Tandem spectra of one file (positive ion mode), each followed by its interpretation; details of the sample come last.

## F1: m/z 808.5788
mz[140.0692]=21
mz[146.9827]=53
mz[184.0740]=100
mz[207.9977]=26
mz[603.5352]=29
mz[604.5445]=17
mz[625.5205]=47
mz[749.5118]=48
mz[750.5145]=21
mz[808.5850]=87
Tentatively the lipid PC 38:6 (C46H80NO8P, [M+H]+). What was isolated is the M+2 isotope of that ion. RT = 7.6 min

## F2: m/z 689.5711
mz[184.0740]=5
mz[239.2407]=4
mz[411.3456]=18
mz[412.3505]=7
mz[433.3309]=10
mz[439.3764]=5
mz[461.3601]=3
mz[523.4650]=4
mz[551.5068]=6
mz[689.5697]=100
Ion formula C41H78NaO6+; adduct and structure open. This scan alone may not settle the call. RT = 8.8 min

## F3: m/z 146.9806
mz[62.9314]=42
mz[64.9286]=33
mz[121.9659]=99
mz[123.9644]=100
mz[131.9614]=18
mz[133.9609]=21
Reads as inorganic or metal-containing ion. RT = 13.1 min

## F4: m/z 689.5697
mz[184.0734]=5
mz[411.3462]=19
mz[412.3503]=8
mz[433.3267]=5 C25H46NaO4+
mz[439.3780]=5
mz[440.3829]=3
mz[523.4703]=4
mz[551.4973]=4
mz[573.4875]=3 C35H66NaO4+
mz[689.5681]=100 C41H78NaO6+ precursor
Ion formula probably C41H78NaO6+. RT = 8.2 min

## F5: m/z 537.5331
mz[281.2936]=19 C18H37N2+
mz[282.2792]=100 C18H36NO+
mz[283.2823]=15
mz[299.3069]=17 C18H39N2O+
mz[300.3105]=10
[M+H]+ of C34H68N2O2; a weak lead is N-[2-(hexadecanoylamino)ethyl]hexadecanamide, CCCCCCCCCCCCCCCC(=O)NCCNC(=O)CCCCCCCCCCCCCCC or something close to it. Class: Fatty Acyls. RT = 11.9 min.
Candidates for C34H68N2O2 [M+H]+, with the chance of each: 68% N-[2-(hexadecanoylamino)ethyl]hexadecanamide, CCCCCCCCCCCCCCCC(=O)NCCNC(=O)CCCCCCCCCCCCCCC | 32% not listed

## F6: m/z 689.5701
mz[239.2372]=6 C16H31O+
mz[265.2489]=7 C16H34NaO+
mz[411.3466]=41 C25H47O4+
mz[412.3519]=8
mz[433.3263]=12
mz[437.3659]=13
mz[551.5027]=10
mz[552.5107]=4
mz[577.5201]=15 C37H69O4+
mz[689.5682]=100 C41H78NaO6+ precursor
Likely formula C41H78O6 ([M+Na]+, ion C41H78NaO6+). Class: Glycerolipids. RT = 10.9 min

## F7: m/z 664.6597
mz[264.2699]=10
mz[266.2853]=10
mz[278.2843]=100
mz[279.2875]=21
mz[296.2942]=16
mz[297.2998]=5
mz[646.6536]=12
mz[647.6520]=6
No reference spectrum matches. Formula candidates: C43H86NO3+, score 0.78. If right, neutral C43H85NO3, [M+H]+. Under C43H86NO3+: fragments: 296.2942 C19H38NO+, 278.2843 C19H36N+, 266.2853 C18H36N+, 264.2699 C18H34N+. RT = 10.7 min

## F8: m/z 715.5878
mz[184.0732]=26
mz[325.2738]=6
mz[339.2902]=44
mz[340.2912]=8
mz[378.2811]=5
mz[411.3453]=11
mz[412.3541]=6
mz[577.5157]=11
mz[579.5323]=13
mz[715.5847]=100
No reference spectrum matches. No formula scored well. RT = 8.3 min

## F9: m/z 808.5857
mz[146.9821]=60 C2H5NaO4P+
mz[184.0733]=100
mz[603.5356]=19 C39H71O4+
mz[604.5374]=7
mz[625.5170]=41
mz[626.5201]=18
mz[627.5237]=5
mz[749.5067]=45 C41H75NaO8P+
mz[750.5114]=24
mz[808.5833]=88 C44H84NNaO8P+ precursor
Ion formula probably C44H84NNaO8P+. Class: Glycerophospholipids. Another ion of the same compound would help confirm this. RT = 8.9 min

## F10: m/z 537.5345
mz[281.2946]=15 C18H37N2+
mz[282.2796]=100 C18H36NO+
mz[283.2823]=20
mz[299.3049]=20 C18H39N2O+
mz[300.3098]=5
[M+H]+ of C34H68N2O2; a weak lead is N-[2-(hexadecanoylamino)ethyl]hexadecanamide, CCCCCCCCCCCCCCCC(=O)NCCNC(=O)CCCCCCCCCCCCCCC or something close to it. Class: Fatty Acyls. RT = 11.9 min.
Candidates for C34H68N2O2 [M+H]+, with the chance of each: 68% N-[2-(hexadecanoylamino)ethyl]hexadecanamide, CCCCCCCCCCCCCCCC(=O)NCCNC(=O)CCCCCCCCCCCCCCC | 32% not listed

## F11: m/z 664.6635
mz[252.2706]=10
mz[264.2692]=100 C18H34N+
mz[265.2716]=18
mz[278.2831]=10 C19H36N+
mz[282.2817]=27
mz[292.3007]=46 C20H38N+
mz[293.3089]=10
mz[310.3109]=10 C20H40NO+
mz[646.6502]=10 C43H84NO2+
mz[647.6470]=6
Tentatively the lipid Cer 43:1;O2 (C43H85NO3, [M+H]+). RT = 11.5 min

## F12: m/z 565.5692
mz[281.2944]=21 C18H37N2+
mz[282.2794]=100 C18H36NO+
mz[283.2849]=22
mz[299.3051]=37 C18H39N2O+
mz[300.3132]=4
mz[309.3249]=14 C20H41N2+
mz[310.3097]=85 C20H40NO+
mz[311.3155]=27
mz[327.3366]=40 C20H43N2O+
mz[565.5747]=6
[M+H]+ of C36H72N2O2; a weak lead is N-[2-(hexadecanoylamino)ethyl]octadecanamide, CCCCCCCCCCCCCCCCCC(=O)NCCNC(=O)CCCCCCCCCCCCCCC or something close to it. Class: Fatty Acyls. RT = 11.2 min.
Candidates for C36H72N2O2 [M+H]+, with the chance of each: 43% N-[2-(hexadecanoylamino)ethyl]octadecanamide, CCCCCCCCCCCCCCCCCC(=O)NCCNC(=O)CCCCCCCCCCCCCCC | 57% not listed

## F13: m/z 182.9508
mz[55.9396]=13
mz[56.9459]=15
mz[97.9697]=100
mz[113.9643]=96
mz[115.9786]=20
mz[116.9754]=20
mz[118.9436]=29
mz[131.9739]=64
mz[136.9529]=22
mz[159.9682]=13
Reads as inorganic or metal-containing ion. RT = 13.5 min

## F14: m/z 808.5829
mz[140.0689]=41 C5H11NNaO2+
mz[146.9833]=47 C4H4O4P+
mz[184.0740]=98
mz[207.9975]=24 C3H8NNaO6P+
mz[603.5346]=40
mz[625.5177]=43
mz[626.5182]=18
mz[749.5079]=58 C41H75NaO8P+
mz[750.5128]=20
mz[808.5871]=100 C44H84NNaO8P+ precursor
Ion formula probably C44H84NNaO8P+. Class: Glycerophospholipids. Another ion of the same compound would help confirm this. RT = 7.8 min

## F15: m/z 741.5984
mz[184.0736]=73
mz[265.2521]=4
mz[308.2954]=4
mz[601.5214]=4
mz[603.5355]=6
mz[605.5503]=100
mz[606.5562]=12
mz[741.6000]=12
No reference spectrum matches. Formula candidates: C42H81N2O8+, score 0.12. RT = 10.2 min

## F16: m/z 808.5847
mz[140.0681]=27 C5H11NNaO2+
mz[146.9824]=60 C2H5NaO4P+
mz[184.0727]=100
mz[208.0009]=21
mz[603.5390]=27 C42H69NO+•
mz[625.5162]=49
mz[626.5205]=23
mz[749.5135]=40
mz[750.5131]=23 C41H76NaO8P+•
mz[808.5835]=77 C44H84NNaO8P+ precursor
Ion formula probably C44H84NNaO8P+. Another ion of the same compound would help confirm this. RT = 7.9 min

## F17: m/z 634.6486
mz[266.2831]=100 C18H36N+
mz[267.2896]=17
mz[268.2968]=11
mz[284.2981]=15
mz[368.3951]=16
mz[616.6371]=33 C42H82NO+
mz[617.6432]=15
mz[618.6509]=4
mz[634.6579]=17
Ion formula C42H84NO2+; adduct and structure open. This scan alone may not settle the call. RT = 10.7 min.
Candidates for C42H83NO2 [M+H]+, with the chance of each: 30% N-[(E,2S,3R)-3-hydroxyoctadec-4-en-2-yl]tetracosanamide, CCCCCCCCCCCCCC=CC(O)C(C)NC(=O)CCCCCCCCCCCCCCCCCCCCCCC | 3% CCCCCCCCCCCCCC=CCC(CO)NC(=O)CCCCCCCCCCCCCCCCCCCCCCC (in silico) | 67% not listed

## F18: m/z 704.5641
mz[184.0740]=100
mz[185.0708]=6
mz[265.2555]=6
mz[339.2870]=15
mz[563.5444]=28
mz[564.5415]=13
mz[603.5377]=16 C39H71O4+
mz[604.5380]=5
mz[605.5482]=8 C39H73O4+
Ion formula probably C39H79NO7P+. Class: Glycerophospholipids. RT = 8.2 min

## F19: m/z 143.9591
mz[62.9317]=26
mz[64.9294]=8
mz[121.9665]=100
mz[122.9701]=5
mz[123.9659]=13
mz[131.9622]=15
Reads as inorganic or metal-containing ion. RT = 11.7 min

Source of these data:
Acquired on: maXis
Study design: Untargeted LC-MS/MS metabolomics of non-fermented liquid foods and beverages such as sauces, juices, milks and sodas, from the Global FoodOmics project. Samples are ethanol extracts of diverse food items, with blanks and a standard mix as controls.
Run type: blank
Method: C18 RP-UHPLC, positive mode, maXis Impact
Dataset: GFOP - Food - Plate8 normalLQ
